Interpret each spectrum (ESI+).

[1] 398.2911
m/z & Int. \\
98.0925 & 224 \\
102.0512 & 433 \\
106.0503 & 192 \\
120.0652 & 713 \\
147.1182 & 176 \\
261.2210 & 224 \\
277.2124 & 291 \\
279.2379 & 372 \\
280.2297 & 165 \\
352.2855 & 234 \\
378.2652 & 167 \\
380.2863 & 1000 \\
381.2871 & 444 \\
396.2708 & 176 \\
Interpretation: Best ion formula, uncertain: C22H40NO5+. Retention 16.2 min.

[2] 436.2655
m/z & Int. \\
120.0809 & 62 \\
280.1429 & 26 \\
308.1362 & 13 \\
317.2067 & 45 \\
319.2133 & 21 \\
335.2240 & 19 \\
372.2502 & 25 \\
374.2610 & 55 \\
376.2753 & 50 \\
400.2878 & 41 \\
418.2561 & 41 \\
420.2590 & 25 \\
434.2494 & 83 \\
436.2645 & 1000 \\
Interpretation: Losses from the precursor: H2O to 418.2561, HCl to 400.2878, CH2O2 + H2O to 372.2502. No formula scored well. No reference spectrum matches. Retention 16.2 min.

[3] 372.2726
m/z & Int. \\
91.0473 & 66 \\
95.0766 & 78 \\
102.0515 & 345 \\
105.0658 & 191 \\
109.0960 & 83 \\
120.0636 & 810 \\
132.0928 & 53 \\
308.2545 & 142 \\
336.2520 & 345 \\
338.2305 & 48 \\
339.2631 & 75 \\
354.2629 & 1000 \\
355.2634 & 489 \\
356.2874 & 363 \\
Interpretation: Losses from the precursor: H2O to 354.2629, 2 H2O to 336.2520, CH2O2 + H2O to 308.2545. Low-mass fragments fit 120.0636 C4H10NO3+. Tentative formulas, best first: C18H39NNaO5+ 0.12. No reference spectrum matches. Retention 17.2 min.

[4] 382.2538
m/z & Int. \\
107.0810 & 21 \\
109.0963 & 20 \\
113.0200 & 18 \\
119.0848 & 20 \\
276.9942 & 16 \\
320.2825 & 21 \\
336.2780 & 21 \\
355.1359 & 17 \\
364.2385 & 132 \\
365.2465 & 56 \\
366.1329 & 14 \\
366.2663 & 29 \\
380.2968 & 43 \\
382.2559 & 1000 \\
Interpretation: The ion is C19H37NNaO5+. Another ion of the same compound would help confirm this. Retention 17.1 min.

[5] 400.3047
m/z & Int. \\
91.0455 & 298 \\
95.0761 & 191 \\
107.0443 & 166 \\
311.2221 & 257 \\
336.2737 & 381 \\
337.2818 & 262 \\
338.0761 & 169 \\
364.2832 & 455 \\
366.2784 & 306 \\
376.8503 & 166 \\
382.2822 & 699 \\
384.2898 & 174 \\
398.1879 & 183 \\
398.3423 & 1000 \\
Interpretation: Losses from the precursor: 2 H2O to 364.2832. No formula scored well. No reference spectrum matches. Retention 16.9 min.

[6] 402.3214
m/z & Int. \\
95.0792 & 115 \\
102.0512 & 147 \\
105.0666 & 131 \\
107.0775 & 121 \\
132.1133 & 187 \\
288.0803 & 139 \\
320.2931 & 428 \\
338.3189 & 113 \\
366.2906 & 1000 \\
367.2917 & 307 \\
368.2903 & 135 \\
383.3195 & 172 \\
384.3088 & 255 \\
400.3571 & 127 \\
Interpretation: Best ion formula, uncertain: C22H44NO5+. Much of the strong signal is not assigned to this ion. Retention 16.1 min.

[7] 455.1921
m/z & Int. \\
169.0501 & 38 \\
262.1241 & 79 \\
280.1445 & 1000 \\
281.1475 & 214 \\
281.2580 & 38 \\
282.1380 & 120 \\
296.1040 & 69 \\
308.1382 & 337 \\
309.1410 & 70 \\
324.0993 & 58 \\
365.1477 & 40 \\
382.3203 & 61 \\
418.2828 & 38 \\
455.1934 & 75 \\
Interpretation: Tentative formulas, best first: C23H27N4O6+ 0.14. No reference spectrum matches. Retention 16.6 min.

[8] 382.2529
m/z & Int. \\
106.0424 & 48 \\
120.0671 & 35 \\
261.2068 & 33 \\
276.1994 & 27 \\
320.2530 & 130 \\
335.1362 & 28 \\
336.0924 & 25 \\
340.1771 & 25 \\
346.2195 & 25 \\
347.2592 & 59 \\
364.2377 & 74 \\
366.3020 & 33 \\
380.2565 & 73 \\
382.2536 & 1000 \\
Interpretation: Best ion formula, uncertain: C19H37NNaO5+. Another ion of the same compound would help confirm this. Retention 16.2 min.

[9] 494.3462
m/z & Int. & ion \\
102.0546 & 53 & C4H8NO2+ \\
105.0695 & 33 &  \\
109.0949 & 24 &  \\
120.0613 & 64 &  \\
133.0992 & 26 &  \\
321.2534 & 74 &  \\
322.2566 & 24 &  \\
339.2678 & 189 &  \\
340.2650 & 58 &  \\
440.3027 & 30 &  \\
458.3231 & 1000 & C28H44NO4+ loss of 2 H2O \\
459.3290 & 228 &  \\
460.3243 & 81 &  \\
476.3339 & 65 & C28H46NO5+ loss of H2O \\
Interpretation: [M+H]+ of C28H47NO6; a weak lead is Thr-DCA, CC(O)C(NC(=O)CCC(C)C1CCC2C3CCC4CC(O)CCC4(C)C3CC(O)C12C)C(=O)O or something close to it. Likely class: Steroids and steroid derivatives. Confidence 0.69. Retention 16.4 min.

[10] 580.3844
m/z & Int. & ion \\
337.2485 & 257 &  \\
338.2564 & 80 &  \\
383.3294 & 254 & C27H43O+ loss of C5H11NO7 \\
384.3306 & 80 &  \\
401.3394 & 303 & C27H45O2+ loss of C5H9NO6 \\
412.2775 & 124 &  \\
508.3407 & 296 & C32H46NO4+ loss of H8O4 \\
509.3386 & 148 &  \\
526.3494 & 1000 & C32H48NO5+ loss of 3 H2O \\
527.3535 & 338 &  \\
528.3499 & 99 & C28H50NO8+ loss of C4H4 \\
544.3612 & 311 & C32H50NO6+ loss of 2 H2O \\
545.3712 & 92 &  \\
562.3679 & 153 & C32H52NO7+ loss of H2O \\
Interpretation: Best ion formula, uncertain: C32H54NO8+. Confidence 0.62. Retention 16.2 min.

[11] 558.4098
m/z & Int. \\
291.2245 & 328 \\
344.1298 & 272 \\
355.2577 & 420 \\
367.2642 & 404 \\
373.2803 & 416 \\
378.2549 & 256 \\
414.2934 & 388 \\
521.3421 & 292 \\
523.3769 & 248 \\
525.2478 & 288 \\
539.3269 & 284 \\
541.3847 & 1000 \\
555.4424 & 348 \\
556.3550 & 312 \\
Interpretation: Losses from the precursor: NH3 to 541.3847. Tentative formulas, best first: C29H56N3O7+ 0.21. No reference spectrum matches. Retention 17.3 min.

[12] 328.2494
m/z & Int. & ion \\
95.0409 & 228 &  \\
95.0752 & 178 &  \\
106.0488 & 1000 & C3H8NO3+ \\
107.0509 & 161 &  \\
119.0873 & 116 &  \\
123.1119 & 169 &  \\
268.1008 & 159 &  \\
275.2025 & 152 & C18H27O2+ loss of 2 H2O + NH3 \\
277.2208 & 133 &  \\
283.1539 & 123 &  \\
284.2167 & 180 &  \\
293.2093 & 241 & C18H29O3+ loss of H2O + NH3 \\
310.2441 & 186 &  \\
326.1434 & 116 &  \\
Interpretation: Best ion formula, uncertain: C18H34NO4+. Confidence 0.60. Retention 16.1 min.

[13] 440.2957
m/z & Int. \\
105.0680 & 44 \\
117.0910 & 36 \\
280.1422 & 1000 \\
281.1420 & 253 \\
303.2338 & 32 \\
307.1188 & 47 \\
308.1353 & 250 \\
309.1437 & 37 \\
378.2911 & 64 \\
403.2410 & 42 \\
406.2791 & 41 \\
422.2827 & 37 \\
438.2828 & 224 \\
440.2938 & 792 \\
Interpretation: The ion is C22H43NNaO6+. Another ion of the same compound would help confirm this. Much of the strong signal is not assigned to this ion. Retention 16.3 min.

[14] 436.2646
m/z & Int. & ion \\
120.0713 & 10 &  \\
317.2063 & 24 &  \\
335.2360 & 10 &  \\
374.2635 & 103 & C21H37NNaO3+ loss of CH2O3 \\
375.2579 & 18 &  \\
376.2835 & 6 &  \\
381.3118 & 6 &  \\
392.2558 & 11 &  \\
416.2869 & 9 &  \\
418.2526 & 53 & C22H37NNaO5+ loss of H2O \\
419.2585 & 7 &  \\
420.2686 & 23 &  \\
434.2495 & 20 &  \\
436.2638 & 1000 & precursor \\
Interpretation: Best ion formula, uncertain: C22H39NNaO6+. Confidence 0.83. Retention 17.1 min.

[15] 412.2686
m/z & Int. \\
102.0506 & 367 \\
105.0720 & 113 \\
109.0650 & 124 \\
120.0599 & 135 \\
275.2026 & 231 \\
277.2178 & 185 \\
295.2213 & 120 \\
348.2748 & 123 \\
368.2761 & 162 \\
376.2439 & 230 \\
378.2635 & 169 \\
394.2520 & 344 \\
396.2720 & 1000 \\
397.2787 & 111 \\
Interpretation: Best ion formula, uncertain: C22H38NO6+. Retention 16.2 min.

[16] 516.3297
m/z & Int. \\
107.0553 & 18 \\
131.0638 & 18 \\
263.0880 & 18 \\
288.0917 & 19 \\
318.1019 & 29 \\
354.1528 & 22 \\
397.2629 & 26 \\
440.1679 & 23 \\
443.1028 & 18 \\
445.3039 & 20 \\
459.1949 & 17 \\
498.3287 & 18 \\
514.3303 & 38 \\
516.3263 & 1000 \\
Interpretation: The ion is C28H47NNaO6+. Another ion of the same compound would help confirm this. Retention 17.0 min.

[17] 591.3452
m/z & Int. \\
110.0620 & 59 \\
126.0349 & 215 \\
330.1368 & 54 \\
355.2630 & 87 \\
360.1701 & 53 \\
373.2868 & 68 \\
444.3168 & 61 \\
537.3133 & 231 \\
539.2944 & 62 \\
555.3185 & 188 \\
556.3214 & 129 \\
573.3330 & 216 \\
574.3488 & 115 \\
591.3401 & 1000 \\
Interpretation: Losses from the precursor: H2O to 573.3330, 2 H2O to 555.3185, 3 H2O to 537.3133. No formula scored well. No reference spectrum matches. Retention 16.4 min.

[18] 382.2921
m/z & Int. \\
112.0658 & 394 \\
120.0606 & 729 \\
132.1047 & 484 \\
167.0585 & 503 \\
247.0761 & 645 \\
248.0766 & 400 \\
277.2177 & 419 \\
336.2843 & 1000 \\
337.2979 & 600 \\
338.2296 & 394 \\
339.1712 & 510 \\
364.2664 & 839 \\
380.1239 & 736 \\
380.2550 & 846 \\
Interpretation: Losses from the precursor: CH2O2 to 336.2843. No formula scored well. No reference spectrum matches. Retention 16.9 min.

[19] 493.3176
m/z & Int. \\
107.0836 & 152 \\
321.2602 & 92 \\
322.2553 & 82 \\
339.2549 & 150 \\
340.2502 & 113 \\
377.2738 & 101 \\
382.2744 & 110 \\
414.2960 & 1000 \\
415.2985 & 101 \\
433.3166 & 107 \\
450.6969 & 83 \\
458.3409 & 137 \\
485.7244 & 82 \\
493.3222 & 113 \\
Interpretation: No formula scored well. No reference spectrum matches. Retention 17.3 min.

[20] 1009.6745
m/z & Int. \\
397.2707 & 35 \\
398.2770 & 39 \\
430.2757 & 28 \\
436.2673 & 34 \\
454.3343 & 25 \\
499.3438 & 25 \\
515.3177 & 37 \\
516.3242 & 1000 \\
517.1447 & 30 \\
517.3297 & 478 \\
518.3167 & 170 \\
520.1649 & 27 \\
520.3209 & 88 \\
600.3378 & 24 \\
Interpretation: Best ion formula, uncertain: C56H94N2NaO12+. Confidence 0.81. Retention 17.0 min.

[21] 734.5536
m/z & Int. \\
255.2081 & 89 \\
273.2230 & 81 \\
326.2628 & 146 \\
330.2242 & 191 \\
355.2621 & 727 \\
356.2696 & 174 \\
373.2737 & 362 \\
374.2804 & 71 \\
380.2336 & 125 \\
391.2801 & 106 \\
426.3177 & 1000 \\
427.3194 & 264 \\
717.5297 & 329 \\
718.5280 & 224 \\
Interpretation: Tentative formulas, best first: C41H77NNaO8+ 0.17. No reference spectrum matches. Retention 16.7 min.

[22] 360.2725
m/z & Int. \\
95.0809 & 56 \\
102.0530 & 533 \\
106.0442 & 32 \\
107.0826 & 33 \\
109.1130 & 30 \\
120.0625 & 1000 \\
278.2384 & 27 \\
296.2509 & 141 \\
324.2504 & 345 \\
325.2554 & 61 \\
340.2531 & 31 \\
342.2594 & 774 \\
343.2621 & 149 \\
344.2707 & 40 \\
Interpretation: Losses from the precursor: H2O to 342.2594, 2 H2O to 324.2504. Low-mass fragments fit 102.0530 C4H8NO2+. No formula scored well. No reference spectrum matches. Retention 16.2 min.

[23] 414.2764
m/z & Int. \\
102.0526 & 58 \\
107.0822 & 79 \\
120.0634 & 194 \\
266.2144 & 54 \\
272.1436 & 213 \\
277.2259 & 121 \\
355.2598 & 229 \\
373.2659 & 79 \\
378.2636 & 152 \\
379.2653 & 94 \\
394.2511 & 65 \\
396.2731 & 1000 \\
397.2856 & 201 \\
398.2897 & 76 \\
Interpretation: Low-mass fragments fit 120.0634 C4H10NO3+, 102.0526 C4H8NO2+. No formula scored well. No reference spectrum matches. Retention 16.6 min.

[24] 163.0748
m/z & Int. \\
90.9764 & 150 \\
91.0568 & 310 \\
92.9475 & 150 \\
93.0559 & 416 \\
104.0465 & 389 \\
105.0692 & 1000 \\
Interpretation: C10H11O2+; most likely C10H10O2 as [M+H]+. No structure assigned. Much of the strong signal is not assigned to this ion. Retention 17.1 min.

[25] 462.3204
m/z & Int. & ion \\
105.0725 & 90 &  \\
106.0435 & 109 &  \\
107.0766 & 120 &  \\
119.0833 & 70 & C9H11+ \\
275.1765 & 61 &  \\
298.2119 & 59 &  \\
321.2561 & 101 & C24H33+ loss of C3H11NO5 \\
339.2619 & 244 &  \\
340.2631 & 145 & C23H34NO+ loss of C4H10O4 \\
389.3004 & 55 & C25H41O3+ loss of C2H3NO2 \\
426.2921 & 72 &  \\
444.3080 & 1000 & C27H42NO4+ loss of H2O \\
445.3097 & 303 &  \\
446.3023 & 60 &  \\
Interpretation: Best ion formula, uncertain: C27H44NO5+. Confidence 0.63. Retention 16.4 min.

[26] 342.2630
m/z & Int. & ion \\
95.0821 & 68 &  \\
101.0645 & 43 &  \\
105.0715 & 37 &  \\
106.0476 & 1000 & C3H8NO3+ \\
107.0553 & 109 &  \\
109.1035 & 41 &  \\
125.0997 & 39 &  \\
269.0816 & 34 &  \\
270.0977 & 33 &  \\
282.1031 & 40 &  \\
296.1342 & 68 &  \\
324.2486 & 181 & C19H34NO3+ loss of H2O \\
325.2633 & 60 &  \\
326.2572 & 154 &  \\
Interpretation: Best ion formula, uncertain: C19H36NO4+. Confidence 0.74. Retention 17.1 min.

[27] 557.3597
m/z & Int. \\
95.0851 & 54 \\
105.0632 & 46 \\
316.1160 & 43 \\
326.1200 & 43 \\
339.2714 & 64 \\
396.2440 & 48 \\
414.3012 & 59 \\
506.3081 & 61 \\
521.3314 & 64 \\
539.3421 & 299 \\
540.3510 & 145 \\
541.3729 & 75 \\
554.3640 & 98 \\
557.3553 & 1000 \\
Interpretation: Losses from the precursor: H2O to 539.3421, 2 H2O to 521.3314. No formula scored well. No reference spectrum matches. Retention 17.2 min.

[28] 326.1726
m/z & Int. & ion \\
93.0673 & 18 &  \\
103.0524 & 19 &  \\
115.0524 & 17 &  \\
130.0695 & 36 &  \\
168.0752 & 22 &  \\
169.0856 & 17 & C9H13O3+ loss of C9H12NNa \\
255.2108 & 38 &  \\
256.2164 & 24 &  \\
273.2217 & 84 &  \\
286.1213 & 20 &  \\
294.1465 & 406 & C17H21NNaO2+ loss of CH4O \\
295.1514 & 86 &  \\
298.1747 & 26 & C17H25NNaO2+ loss of CO \\
326.1732 & 1000 & precursor \\
Interpretation: Best ion formula, uncertain: C18H25NNaO3+. Confidence 0.58. Retention 16.7 min.

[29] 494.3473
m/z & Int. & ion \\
102.0530 & 48 & C4H8NO2+ \\
105.0686 & 42 & C8H9+ \\
107.0847 & 46 & C8H11+ \\
119.0829 & 34 &  \\
120.0639 & 81 & C4H10NO3+ \\
321.2538 & 69 &  \\
339.2653 & 208 &  \\
340.2667 & 56 &  \\
440.3142 & 40 &  \\
458.3248 & 1000 & C28H44NO4+ loss of 2 H2O \\
459.3278 & 284 &  \\
460.3288 & 51 &  \\
476.3327 & 95 & C28H46NO5+ loss of H2O \\
477.3377 & 25 &  \\
Interpretation: [M+H]+ of C28H47NO6; a weak lead is Thr-DCA, CC(O)C(NC(=O)CCC(C)C1CCC2C3CCC4CC(O)CCC4(C)C3CC(O)C12C)C(=O)O or something close to it. Likely class: Steroids and steroid derivatives. Confidence 0.70. Retention 16.9 min.

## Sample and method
Species: Bacteria (unidentified marine isolate)
MS platform: micrOTOF-Q II
This injection: insecticidal activity class: C; material: bacterial culture extract; medium: A1 liquid medium; method: C18 reverse phase, ESI positive, micrOTOF-Q II; extract: ethyl acetate
Title: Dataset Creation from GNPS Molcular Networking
Keywords: Marine, Bacteria
MassIVE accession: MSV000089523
